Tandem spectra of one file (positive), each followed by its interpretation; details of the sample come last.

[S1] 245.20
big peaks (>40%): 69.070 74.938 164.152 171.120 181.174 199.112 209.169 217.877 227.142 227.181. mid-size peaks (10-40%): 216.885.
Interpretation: Reads as inorganic or metal-containing ion. A better scan would help confirm this. Confidence 0.78. Elutes at 12.8 min.

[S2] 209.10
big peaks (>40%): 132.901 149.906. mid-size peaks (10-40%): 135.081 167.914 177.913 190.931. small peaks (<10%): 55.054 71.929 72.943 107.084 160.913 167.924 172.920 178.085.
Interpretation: Reads as inorganic or metal-containing ion. Confidence 0.80. Elutes at 12.8 min.

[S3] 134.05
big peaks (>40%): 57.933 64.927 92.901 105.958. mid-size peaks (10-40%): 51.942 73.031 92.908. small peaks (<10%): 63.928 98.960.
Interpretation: Reads as inorganic or metal-containing ion. Confidence 0.80. Elutes at 12.8 min.

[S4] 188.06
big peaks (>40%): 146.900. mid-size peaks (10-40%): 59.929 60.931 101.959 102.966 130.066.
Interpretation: Reads as inorganic or metal-containing ion. Confidence 0.80. Elutes at 12.8 min.

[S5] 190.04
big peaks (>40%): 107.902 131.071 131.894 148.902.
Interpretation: Reads as inorganic or metal-containing ion. A better scan would help confirm this. Confidence 0.78. Elutes at 12.7 min.

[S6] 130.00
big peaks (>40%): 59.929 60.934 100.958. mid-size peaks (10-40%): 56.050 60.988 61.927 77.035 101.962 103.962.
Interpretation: Reads as inorganic or metal-containing ion. Confidence 0.80. Elutes at 12.8 min.

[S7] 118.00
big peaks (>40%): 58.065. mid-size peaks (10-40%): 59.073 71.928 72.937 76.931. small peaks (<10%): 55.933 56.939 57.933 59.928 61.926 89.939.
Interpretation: Reads as inorganic or metal-containing ion. Confidence 0.80. Elutes at 12.8 min.

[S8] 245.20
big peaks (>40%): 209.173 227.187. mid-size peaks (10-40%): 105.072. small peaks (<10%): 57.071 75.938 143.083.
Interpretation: Reads as inorganic or metal-containing ion. A better scan would help confirm this. Confidence 0.78. Elutes at 12.8 min.

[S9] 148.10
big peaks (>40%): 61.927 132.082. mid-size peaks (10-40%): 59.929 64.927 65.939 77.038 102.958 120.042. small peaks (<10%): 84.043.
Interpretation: Reads as inorganic or metal-containing ion. A better scan would help confirm this. Confidence 0.78. Elutes at 12.8 min.

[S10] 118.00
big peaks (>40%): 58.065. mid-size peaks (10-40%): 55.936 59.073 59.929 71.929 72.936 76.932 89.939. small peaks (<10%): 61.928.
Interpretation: Reads as inorganic or metal-containing ion. A better scan would help confirm this. Confidence 0.78. Elutes at 12.8 min.

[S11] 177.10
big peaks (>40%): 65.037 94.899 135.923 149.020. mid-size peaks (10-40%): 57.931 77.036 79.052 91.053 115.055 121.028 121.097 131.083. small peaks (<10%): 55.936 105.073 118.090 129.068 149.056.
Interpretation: Reads as inorganic or metal-containing ion. A better scan would help confirm this. Confidence 0.78. Elutes at 12.8 min.

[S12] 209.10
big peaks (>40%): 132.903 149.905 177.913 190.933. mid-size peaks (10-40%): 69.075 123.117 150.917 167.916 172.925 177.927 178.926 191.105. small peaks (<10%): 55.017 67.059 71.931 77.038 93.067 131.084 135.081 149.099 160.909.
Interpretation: Reads as inorganic or metal-containing ion. Confidence 0.80. Elutes at 12.8 min.

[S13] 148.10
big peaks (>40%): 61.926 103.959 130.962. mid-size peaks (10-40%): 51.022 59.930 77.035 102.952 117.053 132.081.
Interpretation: Reads as inorganic or metal-containing ion. A better scan would help confirm this. Confidence 0.78. Elutes at 12.7 min.

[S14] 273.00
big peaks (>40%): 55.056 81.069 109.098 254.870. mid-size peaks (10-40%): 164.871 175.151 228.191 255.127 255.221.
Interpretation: Reads as inorganic or metal-containing ion. A better scan would help confirm this. Confidence 0.78. Elutes at 12.8 min.

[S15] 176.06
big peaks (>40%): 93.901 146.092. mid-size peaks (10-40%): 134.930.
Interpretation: Reads as inorganic or metal-containing ion. A better scan would help confirm this. Confidence 0.78. Elutes at 12.8 min.

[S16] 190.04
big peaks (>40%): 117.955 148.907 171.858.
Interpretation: Reads as inorganic or metal-containing ion. A better scan would help confirm this. Confidence 0.78. Elutes at 12.8 min.

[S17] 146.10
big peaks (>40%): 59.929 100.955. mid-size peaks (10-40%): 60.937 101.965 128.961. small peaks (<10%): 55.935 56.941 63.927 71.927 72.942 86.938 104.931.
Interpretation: Reads as inorganic or metal-containing ion. Confidence 0.80. Elutes at 12.8 min.

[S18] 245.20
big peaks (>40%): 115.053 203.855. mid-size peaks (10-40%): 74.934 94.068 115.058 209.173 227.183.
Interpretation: Reads as inorganic or metal-containing ion. A better scan would help confirm this. Confidence 0.78. Elutes at 12.7 min.

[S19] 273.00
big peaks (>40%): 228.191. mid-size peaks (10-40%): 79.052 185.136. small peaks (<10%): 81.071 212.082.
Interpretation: Reads as inorganic or metal-containing ion. A better scan would help confirm this. Confidence 0.78. Elutes at 12.8 min.

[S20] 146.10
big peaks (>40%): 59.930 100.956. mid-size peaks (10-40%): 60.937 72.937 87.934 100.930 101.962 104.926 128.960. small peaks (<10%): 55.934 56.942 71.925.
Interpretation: Reads as inorganic or metal-containing ion. Confidence 0.80. Elutes at 12.8 min.

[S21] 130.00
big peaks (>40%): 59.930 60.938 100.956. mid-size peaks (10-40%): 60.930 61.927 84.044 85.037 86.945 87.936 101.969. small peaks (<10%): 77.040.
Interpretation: Reads as inorganic or metal-containing ion. Confidence 0.80. Elutes at 12.8 min.

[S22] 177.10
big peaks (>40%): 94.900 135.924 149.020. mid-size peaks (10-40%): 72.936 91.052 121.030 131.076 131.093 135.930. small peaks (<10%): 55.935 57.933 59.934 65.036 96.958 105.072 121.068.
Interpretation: Reads as inorganic or metal-containing ion. A better scan would help confirm this. Confidence 0.78. Elutes at 12.8 min.

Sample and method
Mass spectrometer: ABI Sciex 5600 TripleTOF
Study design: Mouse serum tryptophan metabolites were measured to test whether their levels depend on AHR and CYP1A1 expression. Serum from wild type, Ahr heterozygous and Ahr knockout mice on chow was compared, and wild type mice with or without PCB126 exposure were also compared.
Run type: standard
Run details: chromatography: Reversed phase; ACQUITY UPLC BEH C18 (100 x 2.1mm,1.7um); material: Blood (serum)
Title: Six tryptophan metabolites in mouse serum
